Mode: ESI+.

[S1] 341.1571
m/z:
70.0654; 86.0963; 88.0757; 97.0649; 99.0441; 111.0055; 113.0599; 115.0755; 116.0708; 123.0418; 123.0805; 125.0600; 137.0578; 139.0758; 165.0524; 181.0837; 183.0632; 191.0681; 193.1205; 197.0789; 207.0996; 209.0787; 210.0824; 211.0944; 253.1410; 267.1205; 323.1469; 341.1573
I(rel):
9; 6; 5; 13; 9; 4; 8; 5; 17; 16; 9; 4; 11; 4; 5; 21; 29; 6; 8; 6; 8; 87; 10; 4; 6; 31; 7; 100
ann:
-; -; -; C6H9O+; C5H7O2+; C3H4NaO3+; C6H9O2+; C6H11O2+; -; C5H8NaO2+; -; C7H9O2+; C6H10NaO2+; C8H11O2+; C7H10NaO3+ loss of C8H16O4; C8H14NaO3+ loss of C7H12O4; C7H12NaO4+ loss of C8H14O3; C9H12NaO3+ loss of C6H14O4; C10H18NaO2+ loss of C5H8O5; C8H14NaO4+ loss of C7H12O3; C10H16NaO3+ loss of C5H10O4; C9H14NaO4+ loss of C6H12O3; -; C9H16NaO4+ loss of C6H10O3; C12H22NaO4+ loss of C3H4O3; C12H20NaO5+ loss of C3H6O2; C15H24NaO6+ loss of H2O; precursor
Which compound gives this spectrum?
Ion formula probably C15H26NaO7+. (p = 0.59). It comes off at 2.8 min.

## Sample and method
Species: Mus musculus
MS platform: Q Exactive
Material: feces
Treatment: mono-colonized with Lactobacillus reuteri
Dataset: Mono-Colonized GF Reporter Mice
Accession: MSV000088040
